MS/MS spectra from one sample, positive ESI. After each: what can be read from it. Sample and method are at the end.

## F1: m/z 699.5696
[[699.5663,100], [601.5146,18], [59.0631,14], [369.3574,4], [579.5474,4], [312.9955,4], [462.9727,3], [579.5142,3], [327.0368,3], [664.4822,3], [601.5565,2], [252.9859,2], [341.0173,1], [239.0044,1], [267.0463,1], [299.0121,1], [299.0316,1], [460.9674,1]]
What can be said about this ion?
Composition C43H75N2O5+; not identified further. Another ion of the same compound would help confirm this. Retention time: 435 s.

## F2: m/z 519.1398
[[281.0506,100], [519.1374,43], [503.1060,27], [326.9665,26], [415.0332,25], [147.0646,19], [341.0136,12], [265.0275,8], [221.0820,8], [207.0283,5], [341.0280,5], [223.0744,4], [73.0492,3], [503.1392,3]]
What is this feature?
Reads as siloxane background ion. Estimated probability 0.95. Retention time: 415 s.

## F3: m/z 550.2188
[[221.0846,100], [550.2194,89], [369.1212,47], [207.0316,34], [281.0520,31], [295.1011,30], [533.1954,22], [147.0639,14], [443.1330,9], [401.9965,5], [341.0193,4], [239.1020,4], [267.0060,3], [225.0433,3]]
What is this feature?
Reads as siloxane background ion. Estimated probability 0.95. Retention time: 448 s.

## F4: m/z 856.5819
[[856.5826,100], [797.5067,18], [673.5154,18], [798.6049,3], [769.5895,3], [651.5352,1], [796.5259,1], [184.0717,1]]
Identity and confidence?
Composition C48H84NNaO8P+; not identified further. Retention time: 404 s.

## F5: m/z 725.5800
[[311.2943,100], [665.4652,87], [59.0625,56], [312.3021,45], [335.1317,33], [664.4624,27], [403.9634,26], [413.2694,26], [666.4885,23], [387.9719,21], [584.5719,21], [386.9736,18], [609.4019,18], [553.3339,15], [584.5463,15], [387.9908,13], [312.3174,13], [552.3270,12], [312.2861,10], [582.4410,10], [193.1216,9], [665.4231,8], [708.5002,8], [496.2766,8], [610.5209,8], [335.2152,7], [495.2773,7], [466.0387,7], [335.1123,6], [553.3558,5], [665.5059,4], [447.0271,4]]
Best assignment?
Tentative composition C45H77N2O5+. Another ion of the same compound would help confirm this. Retention time: 452 s.

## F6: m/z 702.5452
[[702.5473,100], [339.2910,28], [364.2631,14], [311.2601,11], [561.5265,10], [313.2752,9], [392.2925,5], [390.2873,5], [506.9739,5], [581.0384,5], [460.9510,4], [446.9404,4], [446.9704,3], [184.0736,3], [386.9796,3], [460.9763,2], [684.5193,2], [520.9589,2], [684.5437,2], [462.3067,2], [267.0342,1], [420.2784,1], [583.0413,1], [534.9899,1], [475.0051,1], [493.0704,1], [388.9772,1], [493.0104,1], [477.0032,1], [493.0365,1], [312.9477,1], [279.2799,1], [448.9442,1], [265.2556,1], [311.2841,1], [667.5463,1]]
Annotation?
Composition C39H77NO7P+; not identified further. Class: Glycerophospholipids. A better scan would help confirm this. Estimated probability 0.93. Retention time: 434 s.
Peaks: m/z 184.0736 C5H15NO4P+; m/z 311.2601 C19H35O3+; m/z 313.2752 C19H37O3+; m/z 339.2910 C21H39O3+; m/z 392.2925 C20H43NO4P+; m/z 561.5265 C37H69O3+; m/z 702.5473 C39H77NO7P+ precursor

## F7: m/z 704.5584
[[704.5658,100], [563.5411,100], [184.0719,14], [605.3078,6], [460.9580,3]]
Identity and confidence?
Composition C39H79NO7P+; not identified further. Class: Glycerophospholipids. A better scan would help confirm this. Estimated probability 0.92. Retention time: 439 s.
Peaks: m/z 563.5411 C37H71O3+; m/z 704.5658 C39H79NO7P+ precursor

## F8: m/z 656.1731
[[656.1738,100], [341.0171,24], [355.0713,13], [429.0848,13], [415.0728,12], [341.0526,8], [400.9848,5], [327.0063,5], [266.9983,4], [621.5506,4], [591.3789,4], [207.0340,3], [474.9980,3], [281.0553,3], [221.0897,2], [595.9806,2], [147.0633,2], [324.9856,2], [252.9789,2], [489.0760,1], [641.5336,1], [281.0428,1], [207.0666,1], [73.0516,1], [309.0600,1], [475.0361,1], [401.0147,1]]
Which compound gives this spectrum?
Reads as siloxane background ion. Estimated probability 0.95. Retention time: 458 s.

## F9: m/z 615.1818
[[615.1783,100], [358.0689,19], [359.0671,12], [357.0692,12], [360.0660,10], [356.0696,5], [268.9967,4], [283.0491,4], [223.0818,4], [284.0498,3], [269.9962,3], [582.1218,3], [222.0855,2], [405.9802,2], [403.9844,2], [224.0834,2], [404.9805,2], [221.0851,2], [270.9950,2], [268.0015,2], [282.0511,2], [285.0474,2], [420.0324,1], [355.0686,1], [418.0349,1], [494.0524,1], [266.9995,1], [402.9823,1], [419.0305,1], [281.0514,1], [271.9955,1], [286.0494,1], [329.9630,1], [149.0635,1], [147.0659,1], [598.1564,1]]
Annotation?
Tentative formulas, best first: C29H31N2O13+ 0.12. Retention time: 451 s.

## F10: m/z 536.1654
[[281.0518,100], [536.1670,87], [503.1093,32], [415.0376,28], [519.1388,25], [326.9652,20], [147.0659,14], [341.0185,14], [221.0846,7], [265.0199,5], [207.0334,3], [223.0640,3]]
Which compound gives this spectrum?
Reads as siloxane background ion. Estimated probability 0.95. Retention time: 402 s.

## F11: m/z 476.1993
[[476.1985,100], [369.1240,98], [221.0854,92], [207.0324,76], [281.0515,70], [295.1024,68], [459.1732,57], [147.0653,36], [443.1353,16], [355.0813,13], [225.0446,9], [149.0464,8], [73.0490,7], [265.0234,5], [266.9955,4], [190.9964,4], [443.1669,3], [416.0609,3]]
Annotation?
Reads as siloxane background ion. Estimated probability 0.95. Retention time: 415 s.

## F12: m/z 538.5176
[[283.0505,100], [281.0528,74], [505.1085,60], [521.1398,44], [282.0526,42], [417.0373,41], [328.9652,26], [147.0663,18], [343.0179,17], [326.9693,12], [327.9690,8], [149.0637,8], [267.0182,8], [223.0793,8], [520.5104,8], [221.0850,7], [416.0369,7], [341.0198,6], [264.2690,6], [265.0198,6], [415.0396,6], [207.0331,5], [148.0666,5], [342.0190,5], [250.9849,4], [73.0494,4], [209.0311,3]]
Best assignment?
Composition C34H68NO3+; not identified further. Some main peaks are unassigned, so the spectrum may be mixed. Retention time: 410 s.

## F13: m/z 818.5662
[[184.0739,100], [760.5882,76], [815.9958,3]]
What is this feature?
Tentative composition C47H81NO8P+. A better scan would help confirm this. Estimated probability 0.61. Retention time: 404 s.
Peaks: m/z 184.0739 C5H15NO4P+

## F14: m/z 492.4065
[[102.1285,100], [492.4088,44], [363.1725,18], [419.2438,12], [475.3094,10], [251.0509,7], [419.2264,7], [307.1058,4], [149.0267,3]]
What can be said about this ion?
Tentative composition C30H54NO4+. The call may need more than this one scan. Estimated probability 0.59. Retention time: 440 s.

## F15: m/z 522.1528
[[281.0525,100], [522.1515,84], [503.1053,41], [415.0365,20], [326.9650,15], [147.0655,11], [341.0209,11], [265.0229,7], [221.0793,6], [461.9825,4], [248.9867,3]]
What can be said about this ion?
Reads as siloxane background ion. Estimated probability 0.95. Retention time: 397 s.

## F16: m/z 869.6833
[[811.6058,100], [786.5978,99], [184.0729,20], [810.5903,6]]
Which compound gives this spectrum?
Tentative composition C49H94N2O8P+. Estimated probability 0.80. Retention time: 424 s.
Peaks: m/z 184.0729 C9H12O4+•; m/z 786.5978 C48H83O6P+•

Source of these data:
Study design: Lipidomics of plasma, kidney, sciatic nerve and retina from control (db/m) and diabetic (db/db) mice. The study compares diabetic with control animals within each tissue to look at microvascular complications.
This injection: run type: pooled QC
Dataset: Metabolomics Workbench ST000672 - GNPS - Diabetic Microvascular Plasma/Tissue Comparison (part II)
Keywords: Metabolomics Workbench, ST000672, MS analysis
Repository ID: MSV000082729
